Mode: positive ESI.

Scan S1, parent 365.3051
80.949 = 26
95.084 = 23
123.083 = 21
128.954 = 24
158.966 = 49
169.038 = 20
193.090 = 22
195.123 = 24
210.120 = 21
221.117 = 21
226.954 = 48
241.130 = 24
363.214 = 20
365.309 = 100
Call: Tentative composition C21H42NaO3+. Another ion of the same compound would help confirm this. Retention 480 s.

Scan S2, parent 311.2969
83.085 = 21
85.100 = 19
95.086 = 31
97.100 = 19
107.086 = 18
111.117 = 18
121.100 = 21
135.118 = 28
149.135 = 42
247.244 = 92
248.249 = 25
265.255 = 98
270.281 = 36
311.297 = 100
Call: Losses from the precursor: C2H6O to 265.255. Small ions: 111.117 C8H15+, 107.086 C8H11+, 97.100 C7H13+, 95.086 C7H11+, 85.100 C6H13+, 83.085 C6H11+. Retention 450 s.

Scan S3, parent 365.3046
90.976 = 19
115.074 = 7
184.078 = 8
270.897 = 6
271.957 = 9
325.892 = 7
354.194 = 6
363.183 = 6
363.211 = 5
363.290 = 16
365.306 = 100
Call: Tentative composition C23H41O3+. This scan alone may not settle the call. Retention 452 s.

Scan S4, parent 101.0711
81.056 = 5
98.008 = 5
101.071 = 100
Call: Tentative composition C4H9N2O+. This scan alone may not settle the call. Retention 477 s.

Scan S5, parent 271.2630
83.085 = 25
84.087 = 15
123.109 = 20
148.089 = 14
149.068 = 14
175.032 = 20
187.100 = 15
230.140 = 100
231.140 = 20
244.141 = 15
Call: Composition C17H35O2+; not identified further. This scan alone may not settle the call. Retention 467 s.

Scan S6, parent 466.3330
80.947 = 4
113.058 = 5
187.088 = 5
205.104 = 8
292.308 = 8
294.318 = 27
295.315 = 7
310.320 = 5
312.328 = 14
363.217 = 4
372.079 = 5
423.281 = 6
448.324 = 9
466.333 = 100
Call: Composition C23H49NO6P+; not identified further. This scan alone may not settle the call. Retention 441 s.

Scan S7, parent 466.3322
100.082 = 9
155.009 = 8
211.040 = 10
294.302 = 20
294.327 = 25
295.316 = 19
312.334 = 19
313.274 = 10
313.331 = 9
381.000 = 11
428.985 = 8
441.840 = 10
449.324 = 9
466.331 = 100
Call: Composition C23H49NO6P+; not identified further. This scan alone may not settle the call. Retention 437 s.

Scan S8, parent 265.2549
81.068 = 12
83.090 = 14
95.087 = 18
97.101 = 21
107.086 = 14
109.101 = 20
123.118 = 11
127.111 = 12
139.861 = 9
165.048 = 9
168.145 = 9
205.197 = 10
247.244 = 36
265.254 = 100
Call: Tentative composition C18H33O+. Retention 455 s.

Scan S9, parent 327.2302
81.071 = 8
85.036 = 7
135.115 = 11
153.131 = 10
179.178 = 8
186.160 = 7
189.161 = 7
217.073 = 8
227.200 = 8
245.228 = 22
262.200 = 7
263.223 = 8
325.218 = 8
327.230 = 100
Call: Tentative composition C20H32NaO2+. Retention 428 s.

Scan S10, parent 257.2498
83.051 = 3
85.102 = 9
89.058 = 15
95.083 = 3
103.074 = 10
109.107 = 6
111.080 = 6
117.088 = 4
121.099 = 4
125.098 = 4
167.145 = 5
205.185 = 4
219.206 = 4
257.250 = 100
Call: Small ions: 85.102 C6H13+. Retention 448 s.

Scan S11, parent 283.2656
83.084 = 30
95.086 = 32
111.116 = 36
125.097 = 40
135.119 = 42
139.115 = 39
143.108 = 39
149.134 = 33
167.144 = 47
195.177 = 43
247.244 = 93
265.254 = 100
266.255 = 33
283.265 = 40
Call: Composition C18H35O2+; not identified further. Retention 455 s.

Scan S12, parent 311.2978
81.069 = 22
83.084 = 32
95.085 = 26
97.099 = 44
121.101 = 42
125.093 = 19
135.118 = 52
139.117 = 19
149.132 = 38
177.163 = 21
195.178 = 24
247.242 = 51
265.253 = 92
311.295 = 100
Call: Small ions: 95.085 C7H11+. Retention 448 s.

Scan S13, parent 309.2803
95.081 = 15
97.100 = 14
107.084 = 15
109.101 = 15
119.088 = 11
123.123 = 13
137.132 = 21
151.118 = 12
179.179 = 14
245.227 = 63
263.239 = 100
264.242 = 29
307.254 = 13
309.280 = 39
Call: Composition C20H37O2+; not identified further. Retention 427 s.

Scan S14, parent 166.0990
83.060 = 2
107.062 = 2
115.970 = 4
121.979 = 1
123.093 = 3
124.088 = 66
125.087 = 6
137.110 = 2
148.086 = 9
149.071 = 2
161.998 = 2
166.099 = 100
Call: C8H12N3O+; most likely C8H11N3O as [M+H]+. No structure assigned. Retention 460 s.

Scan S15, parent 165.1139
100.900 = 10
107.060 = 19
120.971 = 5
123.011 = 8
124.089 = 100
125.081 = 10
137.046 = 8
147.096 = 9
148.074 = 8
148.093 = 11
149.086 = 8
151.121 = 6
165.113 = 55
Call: Tentative composition C8H13N4+. This spectrum alone may not be enough to confirm it. Some main peaks are unassigned, so the spectrum may be mixed. Retention 480 s.

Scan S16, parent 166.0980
84.064 = 6
84.958 = 12
120.081 = 6
124.088 = 97 "C6H10N3+"
125.073 = 5
135.823 = 3
148.084 = 11
149.066 = 4
149.094 = 5
166.098 = 100 "precursor"
Call: C8H12N3O+; most likely C8H11N3O as [M+H]+. No structure assigned. Retention 437 s.

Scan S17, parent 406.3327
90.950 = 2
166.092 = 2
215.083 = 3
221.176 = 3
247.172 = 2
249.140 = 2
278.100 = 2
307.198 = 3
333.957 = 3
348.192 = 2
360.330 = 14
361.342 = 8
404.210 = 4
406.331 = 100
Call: Tentative composition C25H44NO3+. Retention 456 s.

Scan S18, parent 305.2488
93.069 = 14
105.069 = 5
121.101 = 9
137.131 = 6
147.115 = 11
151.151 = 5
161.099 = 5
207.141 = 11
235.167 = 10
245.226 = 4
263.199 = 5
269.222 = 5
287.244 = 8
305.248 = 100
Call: Composition C20H33O2+; not identified further. Retention 428 s.

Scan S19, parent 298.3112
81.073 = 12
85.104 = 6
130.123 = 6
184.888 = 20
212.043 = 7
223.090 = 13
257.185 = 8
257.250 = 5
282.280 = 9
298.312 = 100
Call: Composition C19H40NO+; not identified further. Retention 470 s.

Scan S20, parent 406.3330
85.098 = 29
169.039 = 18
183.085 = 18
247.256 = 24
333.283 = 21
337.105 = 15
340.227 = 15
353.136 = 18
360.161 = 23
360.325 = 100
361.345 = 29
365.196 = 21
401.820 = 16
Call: Losses from the precursor: CH2O2 to 360.325. Tentative formulas, best first: C25H44NO3+ (score 0.13, explains 16%). Retention 457 s.

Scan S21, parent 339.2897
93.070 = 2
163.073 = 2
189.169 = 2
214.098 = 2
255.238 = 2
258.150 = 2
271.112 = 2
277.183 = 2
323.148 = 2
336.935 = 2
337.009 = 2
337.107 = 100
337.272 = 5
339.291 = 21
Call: Tentative composition C21H39O3+. This scan alone may not settle the call. Some main peaks are unassigned, so the spectrum may be mixed. Retention 444 s.

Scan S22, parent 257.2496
81.068 = 4
83.086 = 8 "C6H11+"
85.102 = 7 "C6H13+"
87.045 = 4 "C4H7O2+"
89.060 = 10
97.104 = 5
103.075 = 12 "C5H11O2+"
117.092 = 4 "C6H13O2+"
125.095 = 5 "C8H13O+"
135.103 = 2
149.135 = 3
205.180 = 3
237.229 = 3
257.249 = 100 "precursor"
Call: Tentative composition C16H33O2+. Class: Fatty Acyls. Retention 450 s.
Ranked candidates for C16H32O2 [M+H]+: Methyl pentadecanoate, CCCCCCCCCCCCCCC(=O)OC: 0.27; not listed: 0.73

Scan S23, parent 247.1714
87.069 = 10
107.956 = 11
124.088 = 100
125.089 = 21
145.842 = 6
148.094 = 9
165.117 = 6
189.110 = 6
205.154 = 6
207.117 = 6
221.155 = 9 "C14H21O2+"
229.175 = 9
Call: Tentative composition C16H23O2+. This scan alone may not settle the call. Retention 473 s.

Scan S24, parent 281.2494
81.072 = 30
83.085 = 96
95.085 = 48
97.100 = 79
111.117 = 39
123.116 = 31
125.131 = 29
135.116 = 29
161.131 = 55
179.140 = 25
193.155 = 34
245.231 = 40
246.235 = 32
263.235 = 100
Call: Composition C18H33O2+; not identified further. Retention 430 s.

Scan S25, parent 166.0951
84.032 = 4
84.044 = 3 "C4H6NO+"
84.964 = 4
120.081 = 4
124.087 = 76 "C6H10N3+"
125.074 = 6
126.075 = 4
148.087 = 9 "C8H10N3+"
151.014 = 4
166.098 = 100 "precursor"
Call: C8H12N3O+; most likely C8H11N3O as [M+H]+. No structure assigned. Retention 435 s.
Ranked candidates for C8H11N3O [M+H]+: CC(=O)Nc1ccc(C)c(N)n1 (in silico): 0.08; CC(=O)Nc1cc(C)cc(N)n1 (in silico): 0.04; CC(=O)Nc1nc(N)ccc1C (in silico): 0.03; not listed: 0.85

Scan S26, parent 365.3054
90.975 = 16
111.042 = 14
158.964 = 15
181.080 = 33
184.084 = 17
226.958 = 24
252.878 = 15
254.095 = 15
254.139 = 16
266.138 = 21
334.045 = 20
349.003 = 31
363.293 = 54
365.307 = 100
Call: Tentative composition C23H41O3+. This scan alone may not settle the call. Retention 452 s.

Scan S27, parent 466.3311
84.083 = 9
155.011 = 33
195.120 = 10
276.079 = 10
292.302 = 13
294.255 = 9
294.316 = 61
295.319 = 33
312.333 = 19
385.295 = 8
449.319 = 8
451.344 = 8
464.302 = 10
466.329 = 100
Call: Tentative composition C23H49NO6P+. Retention 439 s.

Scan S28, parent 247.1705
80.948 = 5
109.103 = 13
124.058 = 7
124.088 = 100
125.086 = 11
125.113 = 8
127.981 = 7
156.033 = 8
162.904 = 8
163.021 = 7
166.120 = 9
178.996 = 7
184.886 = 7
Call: Tentative composition C16H23O2+. This scan alone may not settle the call. Retention 461 s.

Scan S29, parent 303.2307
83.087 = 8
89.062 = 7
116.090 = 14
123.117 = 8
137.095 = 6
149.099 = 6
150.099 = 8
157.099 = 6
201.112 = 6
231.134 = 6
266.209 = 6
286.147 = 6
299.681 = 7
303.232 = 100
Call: Tentative composition C20H31O2+. This scan alone may not settle the call. Retention 431 s.

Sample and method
Sample origin: Homo sapiens
Acquired on: impact
Preparation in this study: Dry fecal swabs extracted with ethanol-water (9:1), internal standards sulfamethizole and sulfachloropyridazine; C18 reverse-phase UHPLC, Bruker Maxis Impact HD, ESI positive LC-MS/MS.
Sample: material: feces; extract: ethanol-water (9:1); time: day 6; clinical group: healthy; method: C18 reverse phase, ESI positive, Maxis Impact HD
Dataset: Malawi Legume Study
